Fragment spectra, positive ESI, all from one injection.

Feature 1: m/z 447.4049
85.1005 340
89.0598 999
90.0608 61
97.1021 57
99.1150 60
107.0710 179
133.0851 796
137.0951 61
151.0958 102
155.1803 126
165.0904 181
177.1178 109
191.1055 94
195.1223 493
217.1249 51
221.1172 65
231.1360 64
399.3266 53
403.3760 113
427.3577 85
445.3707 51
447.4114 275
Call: Likely formula C26H54O5 ([M+H]+, ion C26H55O5+). Observed at 7.2 min.
Assigned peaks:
403.3760: C24H51O4+ (loss of C2H4O)
195.1223: C8H19O5+
151.0958: C6H15O4+
137.0951: C9H13O+
85.1005: C6H13+
Ranked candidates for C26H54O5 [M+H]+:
49% 2-[2-[2-(2-octadecoxyethoxy)ethoxy]ethoxy]ethanol, CCCCCCCCCCCCCCCCCCOCCOCCOCCOCCO
51% none of these

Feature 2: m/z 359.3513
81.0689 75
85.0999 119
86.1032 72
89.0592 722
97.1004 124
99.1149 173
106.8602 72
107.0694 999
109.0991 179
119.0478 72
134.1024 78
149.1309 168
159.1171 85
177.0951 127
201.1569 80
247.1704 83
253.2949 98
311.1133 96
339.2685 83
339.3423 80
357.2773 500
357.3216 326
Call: Likely formula C22H46O3 ([M+H]+, ion C22H47O3+). This scan alone may not settle the call. Observed at 7.5 min.
Assigned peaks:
107.0694: C4H11O3+
97.1004: C7H13+
81.0689: C6H9+
Ranked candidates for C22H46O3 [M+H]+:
44% 2-(2-octadecoxyethoxy)ethanol, CCCCCCCCCCCCCCCCCCOCCOCCO
5% 2-[2-(16-methylheptadecoxy)ethoxy]ethanol, CC(C)CCCCCCCCCCCCCCCOCCOCCO
51% none of these

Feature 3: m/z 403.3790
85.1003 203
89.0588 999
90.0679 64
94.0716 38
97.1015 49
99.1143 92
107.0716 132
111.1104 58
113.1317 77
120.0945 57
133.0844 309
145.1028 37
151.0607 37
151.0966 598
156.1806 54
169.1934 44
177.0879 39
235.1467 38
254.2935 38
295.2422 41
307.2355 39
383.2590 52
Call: Likely formula C24H50O4 ([M+H]+, ion C24H51O4+). This scan alone may not settle the call. Observed at 7.4 min.
Assigned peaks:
151.0966: C6H15O4+
113.1317: C8H17+
97.1015: C7H13+
85.1003: C6H13+
Ranked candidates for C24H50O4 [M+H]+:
34% 2-[2-(2-octadecoxyethoxy)ethoxy]ethanol, CCCCCCCCCCCCCCCCCCOCCOCCOCCO
66% none of these

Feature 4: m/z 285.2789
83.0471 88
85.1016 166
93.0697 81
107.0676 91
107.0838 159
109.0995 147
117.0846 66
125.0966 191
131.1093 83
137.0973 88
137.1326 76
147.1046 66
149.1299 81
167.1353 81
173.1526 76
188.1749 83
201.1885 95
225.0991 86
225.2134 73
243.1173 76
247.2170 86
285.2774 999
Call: Likely formula C18H36O2 ([M+H]+, ion C18H37O2+). Observed at 7.3 min.

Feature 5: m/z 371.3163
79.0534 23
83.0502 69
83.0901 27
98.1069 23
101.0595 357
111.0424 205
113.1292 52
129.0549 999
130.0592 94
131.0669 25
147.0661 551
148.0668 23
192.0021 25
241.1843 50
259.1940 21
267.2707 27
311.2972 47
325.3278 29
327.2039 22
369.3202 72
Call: [M+H]+ of C22H42O4, probably Di(2-ethylhexyl) adipate, CCCCC(CC)COC(=O)CCCCC(=O)OCC(CC)CCCC. This scan alone may not settle the call. Observed at 7.3 min.
Assigned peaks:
129.0549: C6H9O3+
101.0595: C5H9O2+
Ranked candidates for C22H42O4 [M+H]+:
80% Di(2-ethylhexyl) adipate, CCCCC(CC)COC(=O)CCCCC(=O)OCC(CC)CCCC
20% none of these

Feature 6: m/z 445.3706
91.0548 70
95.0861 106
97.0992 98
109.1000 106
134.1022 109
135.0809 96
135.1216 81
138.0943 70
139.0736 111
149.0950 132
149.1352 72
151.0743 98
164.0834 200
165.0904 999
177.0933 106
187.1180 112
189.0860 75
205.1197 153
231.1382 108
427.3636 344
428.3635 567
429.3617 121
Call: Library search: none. No confident formula. Observed at 7.0 min.

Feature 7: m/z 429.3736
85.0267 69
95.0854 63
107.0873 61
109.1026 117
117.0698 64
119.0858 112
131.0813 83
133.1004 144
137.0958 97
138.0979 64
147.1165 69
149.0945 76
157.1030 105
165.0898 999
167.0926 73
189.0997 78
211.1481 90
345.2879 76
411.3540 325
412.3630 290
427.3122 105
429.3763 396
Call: Ion formula probably C29H49O2+. Observed at 7.1 min.
Assigned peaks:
429.3763: precursor
211.1481: C16H19+
165.0898: C10H13O2+
147.1165: C11H15+
137.0958: C9H13O+
133.1004: C10H13+
119.0858: C9H11+
117.0698: C9H9+
95.0854: C7H11+

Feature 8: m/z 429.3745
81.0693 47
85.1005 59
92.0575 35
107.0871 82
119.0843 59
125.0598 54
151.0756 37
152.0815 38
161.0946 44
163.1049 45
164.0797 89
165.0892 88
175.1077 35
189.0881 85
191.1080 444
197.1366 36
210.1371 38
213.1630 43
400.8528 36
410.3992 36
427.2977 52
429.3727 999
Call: Ion formula probably C29H49O2+. This scan alone may not settle the call. Observed at 7.6 min.

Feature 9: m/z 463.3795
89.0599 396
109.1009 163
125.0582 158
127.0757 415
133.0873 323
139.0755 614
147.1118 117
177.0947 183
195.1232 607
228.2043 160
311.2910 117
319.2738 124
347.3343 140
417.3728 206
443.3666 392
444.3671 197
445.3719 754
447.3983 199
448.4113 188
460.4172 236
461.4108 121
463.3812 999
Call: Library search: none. No confident formula. Precursor loses CH2O2 to 417.3728. By mass alone: 147.1118 C6H15N2O2+, 139.0755 C8H11O2+, 127.0757 C7H11O2+, 109.1009 C8H13+, 89.0599 C4H9O2+. Commonly read as 89.0599 (polyethylene glycol unit), though other structures fit. Observed at 7.2 min.

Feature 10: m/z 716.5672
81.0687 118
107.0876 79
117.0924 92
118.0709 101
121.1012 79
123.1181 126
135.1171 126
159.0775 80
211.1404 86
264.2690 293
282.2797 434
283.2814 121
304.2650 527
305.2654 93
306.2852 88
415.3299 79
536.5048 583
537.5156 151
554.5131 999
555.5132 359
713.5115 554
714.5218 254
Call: Probably HexCer 34:1;O3, C40H77NO9, as [M+H]+. Observed at 7.1 min.
Assigned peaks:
555.5132: C38H67O2+ (loss of C2H11NO7)
554.5131: C34H68NO4+ (loss of C6H10O5)
536.5048: C34H66NO3+ (loss of C6H12O6)
282.2797: C18H36NO+
264.2690: C18H34N+
135.1171: C10H15+
121.1012: C9H13+
81.0687: C6H9+

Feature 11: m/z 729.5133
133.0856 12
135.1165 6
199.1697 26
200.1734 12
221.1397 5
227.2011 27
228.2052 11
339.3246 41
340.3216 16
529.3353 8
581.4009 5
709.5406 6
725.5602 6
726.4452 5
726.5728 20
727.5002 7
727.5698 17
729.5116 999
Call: Ion formula probably C38H74NaO11+. Another ion of the same compound would help confirm this. Observed at 6.9 min.

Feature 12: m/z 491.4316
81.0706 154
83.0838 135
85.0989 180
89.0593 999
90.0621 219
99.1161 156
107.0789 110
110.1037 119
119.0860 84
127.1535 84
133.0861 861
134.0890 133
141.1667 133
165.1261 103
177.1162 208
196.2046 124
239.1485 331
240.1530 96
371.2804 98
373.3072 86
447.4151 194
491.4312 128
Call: Ion formula probably C28H59O6+. This scan alone may not settle the call. Observed at 7.1 min.
Assigned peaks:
491.4312: precursor
239.1485: C10H23O6+
165.1261: C11H17O+
119.0860: C9H11+
99.1161: C7H15+
81.0706: C6H9+
Ranked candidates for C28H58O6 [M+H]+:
24% 2-[2-[2-[2-(2-octadecoxyethoxy)ethoxy]ethoxy]ethoxy]ethanol, CCCCCCCCCCCCCCCCCCOCCOCCOCCOCCOCCO
4% CCCCCCCCCC(CCCCCCC)COCCOCCOCCOCCOCCO
72% none of these

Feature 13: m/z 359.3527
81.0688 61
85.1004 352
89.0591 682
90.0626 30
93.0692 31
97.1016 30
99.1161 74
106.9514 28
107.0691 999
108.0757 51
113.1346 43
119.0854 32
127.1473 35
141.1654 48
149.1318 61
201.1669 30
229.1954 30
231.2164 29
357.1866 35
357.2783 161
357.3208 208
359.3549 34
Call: Likely formula C22H46O3 ([M+H]+, ion C22H47O3+). This scan alone may not settle the call. Observed at 7.6 min.
Assigned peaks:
359.3549: precursor
149.1318: C11H17+
107.0691: C4H11O3+
99.1161: C7H15+
85.1004: C6H13+
81.0688: C6H9+
Ranked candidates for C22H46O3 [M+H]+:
39% 2-(2-octadecoxyethoxy)ethanol, CCCCCCCCCCCCCCCCCCOCCOCCO
4% 2-[2-(16-methylheptadecoxy)ethoxy]ethanol, CC(C)CCCCCCCCCCCCCCCOCCOCCO
57% none of these

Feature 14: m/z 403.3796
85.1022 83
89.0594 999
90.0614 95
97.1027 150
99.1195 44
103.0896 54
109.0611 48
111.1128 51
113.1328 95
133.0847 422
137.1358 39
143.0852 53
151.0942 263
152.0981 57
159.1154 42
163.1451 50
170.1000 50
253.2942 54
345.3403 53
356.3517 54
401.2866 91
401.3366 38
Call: Likely formula C24H50O4 ([M+H]+, ion C24H51O4+). This scan alone may not settle the call. Observed at 7.4 min.
Assigned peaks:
113.1328: C8H17+
Ranked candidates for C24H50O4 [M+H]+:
31% 2-[2-(2-octadecoxyethoxy)ethoxy]ethanol, CCCCCCCCCCCCCCCCCCOCCOCCOCCO
69% none of these

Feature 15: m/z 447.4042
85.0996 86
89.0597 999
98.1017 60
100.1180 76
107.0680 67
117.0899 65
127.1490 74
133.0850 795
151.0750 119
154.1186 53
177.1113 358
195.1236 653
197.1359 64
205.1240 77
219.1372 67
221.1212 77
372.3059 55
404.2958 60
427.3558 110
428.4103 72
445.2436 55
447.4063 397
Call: Ion formula probably C26H55O5+. Observed at 7.2 min.
Assigned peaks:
447.4063: precursor
117.0899: C6H13O2+
Ranked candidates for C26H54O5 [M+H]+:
31% 2-[2-[2-(2-octadecoxyethoxy)ethoxy]ethoxy]ethanol, CCCCCCCCCCCCCCCCCCOCCOCCOCCOCCO
69% none of these

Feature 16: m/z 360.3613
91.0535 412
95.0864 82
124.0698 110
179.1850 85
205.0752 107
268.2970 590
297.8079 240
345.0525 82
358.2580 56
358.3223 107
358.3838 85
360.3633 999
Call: Ion formula probably C25H46N+. Observed at 7.0 min.

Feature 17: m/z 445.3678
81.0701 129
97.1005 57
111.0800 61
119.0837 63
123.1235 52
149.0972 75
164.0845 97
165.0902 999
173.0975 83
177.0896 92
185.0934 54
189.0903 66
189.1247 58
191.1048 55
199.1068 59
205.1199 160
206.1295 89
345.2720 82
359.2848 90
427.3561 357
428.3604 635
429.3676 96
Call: Ion formula probably C29H49O3+. This scan alone may not settle the call. Observed at 7.0 min.
Assigned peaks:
427.3561: C29H47O2+ (loss of H2O)
189.0903: C12H13O2+
177.0896: C11H13O2+
165.0902: C10H13O2+
111.0800: C7H11O+
97.1005: C7H13+
81.0701: C6H9+

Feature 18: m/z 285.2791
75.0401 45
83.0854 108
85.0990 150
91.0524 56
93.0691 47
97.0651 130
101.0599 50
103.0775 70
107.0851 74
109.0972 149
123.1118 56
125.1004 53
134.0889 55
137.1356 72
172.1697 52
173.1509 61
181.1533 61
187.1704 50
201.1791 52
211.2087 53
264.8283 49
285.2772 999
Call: Ion formula C18H37O2+; adduct and structure open. Observed at 7.3 min.

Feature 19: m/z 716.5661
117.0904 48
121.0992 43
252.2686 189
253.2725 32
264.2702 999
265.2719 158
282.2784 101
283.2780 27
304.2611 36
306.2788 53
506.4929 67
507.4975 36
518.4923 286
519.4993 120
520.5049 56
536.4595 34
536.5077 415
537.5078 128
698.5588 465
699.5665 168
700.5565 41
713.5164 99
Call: Ion formula C40H78NO9+; adduct and structure open. This scan alone may not settle the call. Observed at 7.2 min.

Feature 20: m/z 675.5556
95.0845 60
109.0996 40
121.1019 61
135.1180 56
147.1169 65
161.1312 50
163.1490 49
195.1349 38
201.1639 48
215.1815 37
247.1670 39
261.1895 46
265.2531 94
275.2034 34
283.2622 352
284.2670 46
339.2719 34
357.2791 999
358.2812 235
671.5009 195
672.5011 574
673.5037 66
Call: Likely formula C42H74O6 ([M+H]+, ion C42H75O6+). Likely class: Steroids and steroid derivatives. This scan alone may not settle the call. Observed at 7.7 min.
Assigned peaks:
357.2791: C24H37O2+
283.2622: C18H35O2+
265.2531: C18H33O+
201.1639: C15H21+
161.1312: C12H17+
147.1169: C11H15+
95.0845: C7H11+
Ranked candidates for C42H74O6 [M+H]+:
7% CCCCCCC(O)CCCCCCCCCCC(=O)OC1CCC2(C)C(CCC3C2CC(O)C2(C)C(C(C)CCC(=O)O)CCC32)C1 (in silico)
5% CCCCCCC(O)CCCCCCCCCCC(=O)OC1CCC2(C)C(C1)CC(O)C1C2CCC2(C)C(C(C)CCC(=O)O)CCC12 (in silico)
88% none of these

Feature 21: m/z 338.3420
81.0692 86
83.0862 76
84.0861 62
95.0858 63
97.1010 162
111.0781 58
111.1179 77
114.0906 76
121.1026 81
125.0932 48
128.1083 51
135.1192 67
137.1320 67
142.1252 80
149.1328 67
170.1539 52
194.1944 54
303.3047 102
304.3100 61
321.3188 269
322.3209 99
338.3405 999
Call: Ion formula C22H44NO+; adduct and structure open. Observed at 7.4 min.

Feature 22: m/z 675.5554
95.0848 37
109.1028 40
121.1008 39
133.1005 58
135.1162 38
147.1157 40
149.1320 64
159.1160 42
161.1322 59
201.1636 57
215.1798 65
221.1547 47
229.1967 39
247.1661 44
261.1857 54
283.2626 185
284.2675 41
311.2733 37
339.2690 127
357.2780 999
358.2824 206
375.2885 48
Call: Likely formula C42H74O6 ([M+H]+, ion C42H75O6+). Likely class: Steroids and steroid derivatives. Observed at 7.7 min.
Assigned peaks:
375.2885: C24H39O3+
357.2780: C24H37O2+
339.2690: C24H35O+
283.2626: C18H35O2+
215.1798: C16H23+
201.1636: C15H21+
161.1322: C12H17+
159.1160: C12H15+
149.1320: C11H17+
147.1157: C11H15+
133.1005: C10H13+
Ranked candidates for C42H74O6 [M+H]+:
8% CCCCCCC(O)CCCCCCCCCCC(=O)OC1CCC2(C)C(CCC3C2CC(O)C2(C)C(C(C)CCC(=O)O)CCC32)C1 (in silico)
6% CCCCCCC(O)CCCCCCCCCCC(=O)OC1CCC2(C)C(C1)CC(O)C1C2CCC2(C)C(C(C)CCC(=O)O)CCC12 (in silico)
86% none of these

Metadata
Source: Homo sapiens
Instrument: maXis
Treatment: diet with more than 30 types of plants
Method: maXis QTOF LC-MS
Data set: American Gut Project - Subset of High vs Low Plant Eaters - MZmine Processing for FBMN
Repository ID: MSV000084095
